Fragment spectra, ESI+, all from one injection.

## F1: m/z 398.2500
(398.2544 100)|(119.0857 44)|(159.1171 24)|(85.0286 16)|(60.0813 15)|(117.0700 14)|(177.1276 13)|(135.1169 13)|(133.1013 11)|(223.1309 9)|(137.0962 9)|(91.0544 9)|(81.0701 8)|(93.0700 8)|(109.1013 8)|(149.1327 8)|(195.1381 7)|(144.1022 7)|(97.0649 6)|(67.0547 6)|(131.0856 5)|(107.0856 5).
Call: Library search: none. Formula: undetermined. By mass alone: 159.1171 C12H15+, 149.1327 C11H17+, 144.1022 C7H14NO2+, 135.1169 C10H15+, 133.1013 C10H13+, 131.0856 C10H11+, 119.0857 C9H11+, 117.0700 C9H9+, 109.1013 C8H13+, 107.0856 C8H11+, 93.0700 C7H9+, 91.0544 C7H7+, 85.0286 C4H5O2+, 81.0701 C6H9+, 67.0547 C5H7+, 60.0813 C3H10N+. Observed at 175 s.

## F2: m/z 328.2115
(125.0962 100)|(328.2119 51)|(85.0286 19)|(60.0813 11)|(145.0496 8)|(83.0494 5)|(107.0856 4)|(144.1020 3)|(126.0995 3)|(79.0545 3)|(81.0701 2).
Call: Best ion formula, uncertain: C17H30NO5+. Estimated probability 0.66. Observed at 176 s.
Annotated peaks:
- 60.0813 C3H10N+
- 83.0494 C5H7O+
- 85.0286 C4H5O2+
- 125.0962 C8H13O+
- 145.0496 C6H9O4+
- 328.2119 C17H30NO5+ precursor

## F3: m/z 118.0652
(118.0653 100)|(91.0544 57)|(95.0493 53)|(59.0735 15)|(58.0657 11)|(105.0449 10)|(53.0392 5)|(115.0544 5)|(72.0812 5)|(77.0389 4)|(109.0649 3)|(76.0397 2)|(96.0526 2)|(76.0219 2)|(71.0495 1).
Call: The ion is C8H8N+. Observed at 177 s.

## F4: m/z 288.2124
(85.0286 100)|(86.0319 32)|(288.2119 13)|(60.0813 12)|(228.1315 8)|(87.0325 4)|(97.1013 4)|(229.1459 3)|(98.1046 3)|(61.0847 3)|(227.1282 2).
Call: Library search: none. Formula: undetermined. By mass alone: 85.0286 C4H5O2+, 60.0813 C3H10N+. Observed at 178 s.

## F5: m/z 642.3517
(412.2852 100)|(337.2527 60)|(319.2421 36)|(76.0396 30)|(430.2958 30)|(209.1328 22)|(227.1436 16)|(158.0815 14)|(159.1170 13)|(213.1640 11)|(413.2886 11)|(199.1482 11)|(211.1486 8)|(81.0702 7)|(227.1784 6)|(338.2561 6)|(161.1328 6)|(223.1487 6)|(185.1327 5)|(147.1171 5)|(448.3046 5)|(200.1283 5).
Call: Tentatively CC(CCC(=O)NCC(=O)O)C1CCC2C3C(O)CC4CC(OC5OC(C(=O)O)C(O)C(O)C5O)CCC4(C)C3CC(O)C12C or a related isomer (C32H51NO12, [M+H]+). Class: Steroids and steroid derivatives. Estimated probability 0.52. Observed at 179 s.
Annotated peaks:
- 76.0396 C2H6NO2+
- 81.0702 C6H9+
- 147.1171 C11H15+
- 158.0815 C7H12NO3+
- 159.1170 C12H15+
- 161.1328 C12H17+
- 185.1327 C14H17+
- 199.1482 C15H19+
- 200.1283 C10H18NO3+
- 209.1328 C16H17+
- 211.1486 C16H19+
- 213.1640 C16H21+
- 223.1487 C17H19+
- 227.1436 C16H19O+
- 319.2421 C24H31+
- 337.2527 C24H33O+
- 412.2852 C26H38NO3+
- 430.2958 C26H40NO4+
- 448.3046 C26H42NO5+
Structure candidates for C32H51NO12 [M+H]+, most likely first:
- CC(CCC(=O)NCC(=O)O)C1CCC2C3C(O)CC4CC(OC5OC(C(=O)O)C(O)C(O)C5O)CCC4(C)C3CC(O)C12C 13%
- CC(CCC(=O)NCC(=O)O)C1CCC2C3CCC4CC(OC5OC(C(=O)O)C(O)C(O)C5O)CC(O)C4(C)C3CC(O)C12C 4%
- CC(CCC(=O)NCC(=O)O)C1CCC2C3C(O)CC4CC(O)CCC4(C)C3CC(OC3OC(C(=O)O)C(O)C(O)C3O)C12C (in silico) 3%
- something else 80%

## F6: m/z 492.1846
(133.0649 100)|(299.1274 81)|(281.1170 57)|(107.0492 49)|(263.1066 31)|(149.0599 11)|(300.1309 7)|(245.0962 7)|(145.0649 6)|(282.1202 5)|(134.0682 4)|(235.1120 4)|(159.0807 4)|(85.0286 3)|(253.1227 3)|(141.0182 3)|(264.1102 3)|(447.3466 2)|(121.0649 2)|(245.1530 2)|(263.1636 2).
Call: Tentatively Enterolactone 3''-glucuronide, O=C1OCC(Cc2cccc(OC3OC(C(=O)O)C(O)C(O)C3O)c2)C1Cc1cccc(O)c1 or a related isomer (C24H26O10, [M+NH4]+). Class: Lignan glycosides. Estimated probability 0.52. Observed at 179 s.
Annotated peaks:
- 107.0492 C7H7O+
- 133.0649 C9H9O+
- 145.0649 C10H9O+
- 149.0599 C9H9O2+
- 159.0807 C11H11O+
- 235.1120 C17H15O+
- 245.0962 C18H13O+
- 263.1066 C18H15O2+
- 281.1170 C18H17O3+
- 299.1274 C18H19O4+
Structure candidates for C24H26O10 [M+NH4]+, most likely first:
- Enterolactone 3''-glucuronide, O=C1OCC(Cc2cccc(OC3OC(C(=O)O)C(O)C(O)C3O)c2)C1Cc1cccc(O)c1 26%
- Enterolactone 3'-glucuronide, O=C1OCC(Cc2cccc(O)c2)C1Cc1cccc(OC2OC(C(=O)O)C(O)C(O)C2O)c1 24%
- something else 50%

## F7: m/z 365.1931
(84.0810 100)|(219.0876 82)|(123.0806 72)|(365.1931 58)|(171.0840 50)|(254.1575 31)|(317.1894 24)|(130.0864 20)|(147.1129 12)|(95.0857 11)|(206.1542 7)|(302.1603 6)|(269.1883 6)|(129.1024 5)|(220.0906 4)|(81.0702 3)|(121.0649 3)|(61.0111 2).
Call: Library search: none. Ranked ion formulas (unconfirmed): C16H33N2O3S2+ 0.79; C16H25N6O4+ 0.09. If right, neutral C16H32N2O3S2, [M+H]+. Under C16H33N2O3S2+: fragments: 317.1894 C15H29N2O3S+, 302.1603 C15H28NOS2+, 254.1575 C14H24NOS+, 219.0876 C10H19OS2+, 206.1542 C13H20NO+, 171.0840 C9H15OS+, 147.1129 C6H15N2O2+, 130.0864 C6H12NO2+, 129.1024 C6H13N2O+, 123.0806 C8H11O+, 95.0857 C7H11+, 84.0810 C5H10N+. Losses from the precursor: CH4S to 317.1894. Observed at 179 s.

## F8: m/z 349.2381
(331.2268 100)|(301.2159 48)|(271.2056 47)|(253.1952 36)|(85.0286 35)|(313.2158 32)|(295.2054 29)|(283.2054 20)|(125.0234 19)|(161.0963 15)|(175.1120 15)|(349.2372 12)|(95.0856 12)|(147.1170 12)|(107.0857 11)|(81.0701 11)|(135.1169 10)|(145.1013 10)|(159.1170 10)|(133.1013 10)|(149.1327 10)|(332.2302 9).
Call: Tentatively Alfadolone, CC12CC(=O)C3C(CCC4CC(O)CCC43C)C1CCC2C(=O)CO (C21H32O4, [M+H]+). Estimated probability 0.53. Observed at 180 s.
Annotated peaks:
- 81.0701 C6H9+
- 85.0286 C4H5O2+
- 95.0856 C7H11+
- 107.0857 C8H11+
- 125.0234 C6H5O3+
- 133.1013 C10H13+
- 135.1169 C10H15+
- 145.1013 C11H13+
- 147.1170 C11H15+
- 149.1327 C11H17+
- 159.1170 C12H15+
- 161.0963 C11H13O+
- 175.1120 C12H15O+
- 253.1952 C19H25+
- 271.2056 C19H27O+
- 283.2054 C20H27O+
- 295.2054 C21H27O+
- 301.2159 C20H29O2+
- 313.2158 C21H29O2+
- 331.2268 C21H31O3+
- 349.2372 C21H33O4+ precursor
Structure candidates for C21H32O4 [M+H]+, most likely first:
- Alfadolone, CC12CC(=O)C3C(CCC4CC(O)CCC43C)C1CCC2C(=O)CO 53%
- CC(=O)C1(O)CCC2C3CCC4CC(O)CCC4(C)C3C(=O)CC21C 19%
- CC12CCC3C(CCC4=CC(=O)CC(O)C43C)C1CCC2C(O)CO 5%
- CC(=O)C1CCC2C3CCC4CC(O)C(O)CC4(C)C3C(=O)CC12C 3%
- something else 20%

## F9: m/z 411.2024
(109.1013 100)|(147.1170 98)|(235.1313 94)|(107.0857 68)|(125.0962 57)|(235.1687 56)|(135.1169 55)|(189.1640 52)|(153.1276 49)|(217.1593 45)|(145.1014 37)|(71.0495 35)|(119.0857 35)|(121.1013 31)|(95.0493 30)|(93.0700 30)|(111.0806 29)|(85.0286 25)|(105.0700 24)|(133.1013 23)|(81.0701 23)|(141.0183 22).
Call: Best ion formula, uncertain: C21H31O8+. Estimated probability 0.56. Observed at 181 s.
Annotated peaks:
- 71.0495 C4H7O+
- 81.0701 C6H9+
- 85.0286 C4H5O2+
- 93.0700 C7H9+
- 95.0493 C6H7O+
- 105.0700 C8H9+
- 107.0857 C8H11+
- 109.1013 C8H13+
- 111.0806 C7H11O+
- 119.0857 C9H11+
- 121.1013 C9H13+
- 125.0962 C8H13O+
- 133.1013 C10H13+
- 135.1169 C10H15+
- 141.0183 C6H5O4+
- 145.1014 C11H13+
- 147.1170 C11H15+
- 153.1276 C10H17O+
- 189.1640 C14H21+
- 217.1593 C15H21O+
- 235.1687 C15H23O2+

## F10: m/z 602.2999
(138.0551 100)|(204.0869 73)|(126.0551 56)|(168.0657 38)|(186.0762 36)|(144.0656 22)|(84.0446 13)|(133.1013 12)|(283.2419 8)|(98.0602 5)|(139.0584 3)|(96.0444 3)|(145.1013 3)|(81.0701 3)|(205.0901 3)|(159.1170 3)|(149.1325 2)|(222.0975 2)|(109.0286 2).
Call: Best ion formula, uncertain: C29H48NO10S+. Estimated probability 0.61. Observed at 182 s.
Annotated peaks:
- 84.0446 C4H6NO+
- 98.0602 C5H8NO+
- 126.0551 C6H8NO2+
- 133.1013 C10H13+
- 138.0551 C7H8NO2+
- 144.0656 C6H10NO3+
- 168.0657 C8H10NO3+
- 186.0762 C8H12NO4+
- 204.0869 C8H14NO5+
- 283.2419 C21H31+

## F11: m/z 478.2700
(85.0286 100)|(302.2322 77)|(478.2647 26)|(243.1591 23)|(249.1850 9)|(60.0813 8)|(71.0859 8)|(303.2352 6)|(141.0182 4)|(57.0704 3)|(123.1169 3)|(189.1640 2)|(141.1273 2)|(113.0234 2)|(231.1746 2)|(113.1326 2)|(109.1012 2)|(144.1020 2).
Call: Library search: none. Ranked ion formulas (unconfirmed): C28H36N3O4+ 0.17. By mass alone: 85.0286 C4H5O2+, 71.0859 C5H11+, 60.0813 C3H10N+. Observed at 185 s.

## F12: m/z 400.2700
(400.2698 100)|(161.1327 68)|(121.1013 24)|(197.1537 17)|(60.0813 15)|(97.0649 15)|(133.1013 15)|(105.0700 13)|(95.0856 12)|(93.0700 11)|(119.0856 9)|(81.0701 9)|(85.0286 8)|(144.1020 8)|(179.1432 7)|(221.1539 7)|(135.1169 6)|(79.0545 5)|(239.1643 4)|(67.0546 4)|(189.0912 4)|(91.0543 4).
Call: Tentatively the lipid CAR 14:2;O2 (C21H37NO6, [M+H]+). Estimated probability 0.59. Observed at 186 s.
Annotated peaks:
- 60.0813 C3H10N+
- 67.0546 C5H7+
- 79.0545 C6H7+
- 81.0701 C6H9+
- 85.0286 C4H5O2+
- 91.0543 C7H7+
- 93.0700 C7H9+
- 95.0856 C7H11+
- 97.0649 C6H9O+
- 105.0700 C8H9+
- 119.0856 C9H11+
- 121.1013 C9H13+
- 133.1013 C10H13+
- 135.1169 C10H15+
- 144.1020 C7H14NO2+
- 161.1327 C12H17+
- 179.1432 C12H19O+
- 189.0912 C12H13O2+
- 197.1537 C12H21O2+
- 221.1539 C14H21O2+
- 239.1643 C14H23O3+
- 400.2698 C21H38NO6+ precursor

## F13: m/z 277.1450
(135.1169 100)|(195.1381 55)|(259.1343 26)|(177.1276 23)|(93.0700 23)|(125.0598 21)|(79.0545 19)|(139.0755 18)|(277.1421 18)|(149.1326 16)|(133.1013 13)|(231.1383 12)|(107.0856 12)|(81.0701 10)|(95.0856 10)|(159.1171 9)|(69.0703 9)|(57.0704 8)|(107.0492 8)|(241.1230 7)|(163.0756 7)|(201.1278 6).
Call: Best ion formula, uncertain: C16H21O4+. Estimated probability 0.79. Observed at 186 s.
Annotated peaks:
- 57.0704 C4H9+
- 69.0703 C5H9+
- 79.0545 C6H7+
- 81.0701 C6H9+
- 93.0700 C7H9+
- 95.0856 C7H11+
- 107.0492 C7H7O+
- 107.0856 C8H11+
- 125.0598 C7H9O2+
- 133.1013 C10H13+
- 135.1169 C10H15+
- 139.0755 C8H11O2+
- 149.1326 C11H17+
- 159.1171 C12H15+
- 163.0756 C10H11O2+
- 177.1276 C12H17O+
- 195.1381 C12H19O2+
- 201.1278 C14H17O+
- 231.1383 C15H19O2+
- 241.1230 C16H17O2+
- 259.1343 C16H19O3+
- 277.1421 C16H21O4+ precursor

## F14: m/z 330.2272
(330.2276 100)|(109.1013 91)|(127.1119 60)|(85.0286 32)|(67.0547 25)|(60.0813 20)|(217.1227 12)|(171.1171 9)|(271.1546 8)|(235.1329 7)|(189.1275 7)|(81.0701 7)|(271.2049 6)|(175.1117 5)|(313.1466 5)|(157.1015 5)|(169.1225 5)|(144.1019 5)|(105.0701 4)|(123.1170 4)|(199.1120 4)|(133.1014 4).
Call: C17H32NO5+; most likely C17H31NO5 as [M+H]+. No structure assigned. Estimated probability 0.86. Observed at 187 s.
Annotated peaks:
- 60.0813 C3H10N+
- 67.0547 C5H7+
- 81.0701 C6H9+
- 85.0286 C4H5O2+
- 105.0701 C8H9+
- 109.1013 C8H13+
- 123.1170 C9H15+
- 127.1119 C8H15O+
- 133.1014 C10H13+
- 144.1019 C7H14NO2+
- 157.1015 C12H13+
- 169.1225 C10H17O2+
- 171.1171 C13H15+
- 175.1117 C12H15O+
- 199.1120 C14H15O+
- 217.1227 C14H17O2+
- 235.1329 C14H19O3+
- 271.1546 C14H23O5+
- 330.2276 C17H32NO5+ precursor

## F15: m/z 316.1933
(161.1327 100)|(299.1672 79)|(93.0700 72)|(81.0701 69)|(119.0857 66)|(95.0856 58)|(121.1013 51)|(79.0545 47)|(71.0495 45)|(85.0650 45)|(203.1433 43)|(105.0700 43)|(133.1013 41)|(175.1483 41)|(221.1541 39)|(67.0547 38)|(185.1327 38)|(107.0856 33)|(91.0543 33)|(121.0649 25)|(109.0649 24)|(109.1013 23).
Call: Best ion formula, uncertain: C16H30NO3S+. Estimated probability 0.78. Observed at 187 s.
Annotated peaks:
- 67.0547 C5H7+
- 71.0495 C4H7O+
- 79.0545 C6H7+
- 81.0701 C6H9+
- 85.0650 C5H9O+
- 91.0543 C7H7+
- 93.0700 C7H9+
- 95.0856 C7H11+
- 105.0700 C8H9+
- 107.0856 C8H11+
- 109.0649 C7H9O+
- 109.1013 C8H13+
- 119.0857 C9H11+
- 121.0649 C8H9O+
- 121.1013 C9H13+
- 133.1013 C10H13+
- 161.1327 C12H17+
- 175.1483 C13H19+
- 185.1327 C14H17+
- 203.1433 C14H19O+
- 221.1541 C14H21O2+
- 299.1672 C16H27O3S+

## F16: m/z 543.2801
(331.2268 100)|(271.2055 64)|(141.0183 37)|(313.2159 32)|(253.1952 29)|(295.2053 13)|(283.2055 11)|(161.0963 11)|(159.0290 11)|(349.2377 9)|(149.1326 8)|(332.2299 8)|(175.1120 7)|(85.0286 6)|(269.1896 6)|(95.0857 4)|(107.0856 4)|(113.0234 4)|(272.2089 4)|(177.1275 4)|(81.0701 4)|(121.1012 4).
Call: Tentatively Cortolone-3-glucuronide, CC12CC(OC3OC(C(=O)O)C(O)C(O)C3O)CCC1CCC1C2C(=O)CC2(C)C1CCC2(O)C(O)CO or a related isomer (C27H42O11, [M+H]+). Class: Steroids and steroid derivatives. Estimated probability 0.51. Observed at 188 s.
Annotated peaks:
- 85.0286 C4H5O2+
- 95.0857 C7H11+
- 107.0856 C8H11+
- 113.0234 C5H5O3+
- 141.0183 C6H5O4+
- 149.1326 C11H17+
- 159.0290 C6H7O5+
- 161.0963 C11H13O+
- 175.1120 C12H15O+
- 253.1952 C19H25+
- 269.1896 C19H25O+
- 271.2055 C19H27O+
- 283.2055 C20H27O+
- 295.2053 C21H27O+
- 313.2159 C21H29O2+
- 331.2268 C21H31O3+
- 349.2377 C21H33O4+
Structure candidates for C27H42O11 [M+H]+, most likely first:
- CC12CCC(OC3OC(C(=O)O)C(O)C(O)C3O)CC1CCC1C2C(=O)CC2(C)C1CCC2(O)C(O)CO 23%
- Cortolone-3-glucuronide, CC12CC(OC3OC(C(=O)O)C(O)C(O)C3O)CCC1CCC1C2C(=O)CC2(C)C1CCC2(O)C(O)CO 13%
- CC12CCC(O)CC1CCC1C2C(O)CC2(C)C1CCC2(O)C(=O)COC1OC(C(=O)O)C(O)C(O)C1O 5%
- something else 59%

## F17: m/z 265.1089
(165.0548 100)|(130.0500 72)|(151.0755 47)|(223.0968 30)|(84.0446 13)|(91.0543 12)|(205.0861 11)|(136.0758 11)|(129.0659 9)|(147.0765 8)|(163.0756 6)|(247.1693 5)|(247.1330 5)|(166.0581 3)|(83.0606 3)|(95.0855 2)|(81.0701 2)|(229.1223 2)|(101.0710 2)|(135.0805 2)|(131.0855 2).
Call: The ion is C14H17O5+. This scan alone may not settle the call. Estimated probability 0.93. Observed at 188 s.
Annotated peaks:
- 91.0543 C7H7+
- 151.0755 C9H11O2+
- 163.0756 C10H11O2+
- 165.0548 C9H9O3+
- 205.0861 C12H13O3+
- 223.0968 C12H15O4+

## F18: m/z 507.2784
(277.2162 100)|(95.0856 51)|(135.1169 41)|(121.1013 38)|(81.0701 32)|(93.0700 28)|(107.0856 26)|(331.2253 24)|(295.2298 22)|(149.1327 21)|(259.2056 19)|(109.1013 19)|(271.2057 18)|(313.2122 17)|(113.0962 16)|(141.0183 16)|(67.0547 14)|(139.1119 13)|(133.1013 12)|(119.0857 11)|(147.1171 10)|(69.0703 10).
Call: C24H43O11+; most likely C24H42O11 as [M+H]+. No structure assigned. This scan alone may not settle the call. Estimated probability 0.73. Observed at 189 s.
Annotated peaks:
- 67.0547 C5H7+
- 69.0703 C5H9+
- 81.0701 C6H9+
- 93.0700 C7H9+
- 95.0856 C7H11+
- 107.0856 C8H11+
- 109.1013 C8H13+
- 113.0962 C7H13O+
- 119.0857 C9H11+
- 121.1013 C9H13+
- 133.1013 C10H13+
- 135.1169 C10H15+
- 139.1119 C9H15O+
- 141.0183 C6H5O4+
- 147.1171 C11H15+
- 149.1327 C11H17+
- 259.2056 C18H27O+
- 271.2057 C19H27O+
- 277.2162 C18H29O2+
- 331.2253 C21H31O3+

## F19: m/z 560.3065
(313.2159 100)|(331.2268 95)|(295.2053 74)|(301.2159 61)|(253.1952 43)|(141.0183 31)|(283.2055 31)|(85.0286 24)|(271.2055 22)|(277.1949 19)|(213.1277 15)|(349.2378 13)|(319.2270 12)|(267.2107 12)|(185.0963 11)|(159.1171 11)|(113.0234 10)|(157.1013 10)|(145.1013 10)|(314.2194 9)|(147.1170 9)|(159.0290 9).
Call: C27H46NO11+; most likely C27H42O11 as [M+NH4]+. No structure assigned. Class: Steroids and steroid derivatives. Estimated probability 0.92. Observed at 190 s.
Annotated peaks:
- 85.0286 C4H5O2+
- 113.0234 C5H5O3+
- 141.0183 C6H5O4+
- 145.1013 C11H13+
- 147.1170 C11H15+
- 157.1013 C12H13+
- 159.0290 C6H7O5+
- 159.1171 C12H15+
- 185.0963 C13H13O+
- 213.1277 C15H17O+
- 253.1952 C19H25+
- 267.2107 C20H27+
- 271.2055 C19H27O+
- 277.1949 C21H25+
- 283.2055 C20H27O+
- 295.2053 C21H27O+
- 301.2159 C20H29O2+
- 319.2270 C20H31O3+
- 331.2268 C21H31O3+
- 349.2378 C21H33O4+
Structure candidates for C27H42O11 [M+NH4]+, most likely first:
- CC12CCC(OC3OC(C(=O)O)C(O)C(O)C3O)CC1CCC1C2C(O)CC2(C)C1CCC2(O)C(=O)CO 12%
- Cortolone-3-glucuronide, CC12CC(OC3OC(C(=O)O)C(O)C(O)C3O)CCC1CCC1C2C(=O)CC2(C)C1CCC2(O)C(O)CO 9%
- something else 79%

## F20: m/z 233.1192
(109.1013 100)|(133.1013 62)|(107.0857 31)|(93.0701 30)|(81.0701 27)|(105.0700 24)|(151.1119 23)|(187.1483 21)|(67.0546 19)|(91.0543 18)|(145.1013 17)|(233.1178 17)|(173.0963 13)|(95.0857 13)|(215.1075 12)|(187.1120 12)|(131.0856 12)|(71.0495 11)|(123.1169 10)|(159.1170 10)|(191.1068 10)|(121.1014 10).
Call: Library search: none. Formula: undetermined. By mass alone: 159.1170 C12H15+, 145.1013 C11H13+, 133.1013 C10H13+, 131.0856 C10H11+, 123.1169 C9H15+, 121.1014 C9H13+, 109.1013 C8H13+, 107.0857 C8H11+, 105.0700 C8H9+, 95.0857 C7H11+, 93.0701 C7H9+, 91.0543 C7H7+, 81.0701 C6H9+, 71.0495 C4H7O+, 67.0546 C5H7+. Observed at 190 s.

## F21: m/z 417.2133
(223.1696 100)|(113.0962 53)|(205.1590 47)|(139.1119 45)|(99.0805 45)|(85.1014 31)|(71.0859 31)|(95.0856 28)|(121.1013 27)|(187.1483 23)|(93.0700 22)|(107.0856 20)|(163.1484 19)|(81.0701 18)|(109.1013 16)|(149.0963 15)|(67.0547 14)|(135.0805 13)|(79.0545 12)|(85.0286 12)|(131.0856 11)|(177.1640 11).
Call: C20H33O9+; most likely C20H32O9 as [M+H]+. No structure assigned. Estimated probability 0.79. Observed at 190 s.
Annotated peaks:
- 67.0547 C5H7+
- 71.0859 C5H11+
- 79.0545 C6H7+
- 81.0701 C6H9+
- 85.0286 C4H5O2+
- 85.1014 C6H13+
- 93.0700 C7H9+
- 95.0856 C7H11+
- 99.0805 C6H11O+
- 107.0856 C8H11+
- 109.1013 C8H13+
- 113.0962 C7H13O+
- 121.1013 C9H13+
- 131.0856 C10H11+
- 135.0805 C9H11O+
- 139.1119 C9H15O+
- 149.0963 C10H13O+
- 163.1484 C12H19+
- 177.1640 C13H21+
- 187.1483 C14H19+
- 205.1590 C14H21O+
- 223.1696 C14H23O2+

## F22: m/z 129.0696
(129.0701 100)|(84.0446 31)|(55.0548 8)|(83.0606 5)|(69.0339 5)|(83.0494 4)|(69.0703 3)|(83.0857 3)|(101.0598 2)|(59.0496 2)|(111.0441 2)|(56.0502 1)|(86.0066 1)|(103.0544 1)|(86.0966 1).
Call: Best ion formula, uncertain: C10H9+. Observed at 192 s.

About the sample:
Organism: Homo sapiens
Instrument: Q Exactive
Preparation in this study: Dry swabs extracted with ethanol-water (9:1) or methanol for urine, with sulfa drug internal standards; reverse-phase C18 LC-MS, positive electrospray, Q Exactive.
Extract: methanol
Method: C18 positive ESI, Q Exactive
Clinical group: healthy
Material: urine
Study: Amerindians UrbanizationGradient
Tags: feces, urine, skin, urban
